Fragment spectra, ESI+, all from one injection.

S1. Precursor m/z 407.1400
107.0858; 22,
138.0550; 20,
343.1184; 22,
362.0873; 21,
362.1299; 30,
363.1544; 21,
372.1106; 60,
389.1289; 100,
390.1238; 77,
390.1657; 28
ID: Losses from the precursor: H2O to 389.1289. Low-mass fragments fit 107.0858 C8H11+. Elutes at 2.8 min.

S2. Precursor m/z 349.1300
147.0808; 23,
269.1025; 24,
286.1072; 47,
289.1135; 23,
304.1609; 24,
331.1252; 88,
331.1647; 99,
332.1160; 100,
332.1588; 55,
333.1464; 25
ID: No confident match or formula. Elutes at 2.8 min.

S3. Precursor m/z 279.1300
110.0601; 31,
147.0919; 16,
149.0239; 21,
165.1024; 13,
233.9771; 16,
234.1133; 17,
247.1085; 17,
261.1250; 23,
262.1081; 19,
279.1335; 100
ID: No confident match or formula. Elutes at 2.8 min.

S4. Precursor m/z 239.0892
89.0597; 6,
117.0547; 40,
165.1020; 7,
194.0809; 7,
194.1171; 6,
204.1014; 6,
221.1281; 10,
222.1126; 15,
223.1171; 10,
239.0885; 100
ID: Ion formula probably C10H16NaO5+. The call may need more than this one scan. Elutes at 2.8 min.

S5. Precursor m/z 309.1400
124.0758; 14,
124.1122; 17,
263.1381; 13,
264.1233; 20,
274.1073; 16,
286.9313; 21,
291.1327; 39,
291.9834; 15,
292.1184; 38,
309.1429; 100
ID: Likely calcium adduct ion: CaC12H29O4S+. Elutes at 2.8 min.

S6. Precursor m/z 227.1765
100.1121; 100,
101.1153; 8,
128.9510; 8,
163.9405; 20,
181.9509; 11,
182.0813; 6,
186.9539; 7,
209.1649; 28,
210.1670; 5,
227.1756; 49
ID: Ion formula probably C12H23N2O2+. Elutes at 2.8 min.
Structure candidates for C12H22N2O2 [M+H]+, most likely first: 1,8-diazacyclotetradecane-2,7-dione, O=C1CCCCC(=O)NCCCCCCN1 (18%) | 3-(2-methylbutyl)-6-propan-2-ylpiperazine-2,5-dione, CCC(C)CC1NC(=O)C(C(C)C)NC1=O (4%) | not listed (78%)

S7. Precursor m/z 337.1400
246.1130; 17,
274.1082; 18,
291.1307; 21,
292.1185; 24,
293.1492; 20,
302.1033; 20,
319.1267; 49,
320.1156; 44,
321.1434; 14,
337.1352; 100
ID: Losses from the precursor: NH3 to 320.1156, H2O + NH3 to 302.1033, CO2 to 293.1492, CH3NO to 292.1185. Elutes at 2.9 min.

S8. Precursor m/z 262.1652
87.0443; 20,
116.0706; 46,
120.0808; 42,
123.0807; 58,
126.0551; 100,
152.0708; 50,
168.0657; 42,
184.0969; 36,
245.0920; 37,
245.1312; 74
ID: Ion formula probably C12H24NO5+. Another ion of the same compound would help confirm this. Elutes at 2.9 min.

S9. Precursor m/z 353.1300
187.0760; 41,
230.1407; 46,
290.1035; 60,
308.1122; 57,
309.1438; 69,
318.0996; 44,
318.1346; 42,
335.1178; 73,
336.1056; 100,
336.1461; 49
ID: Losses from the precursor: NH3 to 336.1056. Elutes at 2.9 min.

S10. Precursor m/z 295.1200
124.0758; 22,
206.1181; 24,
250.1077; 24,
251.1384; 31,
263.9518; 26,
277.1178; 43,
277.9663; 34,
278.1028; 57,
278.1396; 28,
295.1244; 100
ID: Likely calcium adduct ion: CaC12H21N3O3+. Elutes at 2.9 min.

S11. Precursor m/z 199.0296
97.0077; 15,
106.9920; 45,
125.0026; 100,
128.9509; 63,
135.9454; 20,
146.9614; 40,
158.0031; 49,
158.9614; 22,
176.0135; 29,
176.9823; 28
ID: Likely inorganic or metal-containing ion. This scan alone may not settle the call. Elutes at 2.9 min.

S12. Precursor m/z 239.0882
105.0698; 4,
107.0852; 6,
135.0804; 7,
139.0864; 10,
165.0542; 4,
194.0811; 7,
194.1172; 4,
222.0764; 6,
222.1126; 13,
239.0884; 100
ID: Low-mass fragments fit 107.0852 C8H11+. Elutes at 2.9 min.

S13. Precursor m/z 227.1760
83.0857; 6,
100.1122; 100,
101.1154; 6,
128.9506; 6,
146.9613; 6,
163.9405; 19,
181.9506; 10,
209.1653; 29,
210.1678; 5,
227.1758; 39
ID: Losses from the precursor: H2O to 209.1653. Ion formula probably C12H23N2O2+. Elutes at 2.9 min.
Structure candidates for C12H22N2O2 [M+H]+, most likely first: 1,8-diazacyclotetradecane-2,7-dione, O=C1CCCCC(=O)NCCCCCCN1 (18%) | 3-(2-methylbutyl)-6-propan-2-ylpiperazine-2,5-dione, CCC(C)CC1NC(=O)C(C(C)C)NC1=O (4%) | not listed (78%)

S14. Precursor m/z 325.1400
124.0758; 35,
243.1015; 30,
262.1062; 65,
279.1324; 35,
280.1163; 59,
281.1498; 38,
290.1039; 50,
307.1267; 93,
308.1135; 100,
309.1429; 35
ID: Losses from the precursor: NH3 to 308.1135, H2O + NH3 to 290.1039, CO2 to 281.1498. Ranked ion formulas (unconfirmed): C15H21N2O6+ 0.78. If right, neutral C15H20N2O6, [M+H]+. Elutes at 2.9 min.

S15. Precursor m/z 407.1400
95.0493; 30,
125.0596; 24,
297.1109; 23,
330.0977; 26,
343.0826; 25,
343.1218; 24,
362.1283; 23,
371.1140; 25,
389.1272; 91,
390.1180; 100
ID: Unknown. Elutes at 3.0 min.

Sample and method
Source given for the study: environmental samples
Instrument: Q Exactive
Preparation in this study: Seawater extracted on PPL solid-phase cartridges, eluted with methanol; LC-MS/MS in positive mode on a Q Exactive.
Material: seawater dissolved organic matter
Extract: PPL solid-phase extraction
Method: positive mode
Data set: Marine DOM Hawaii K-Bay Survey
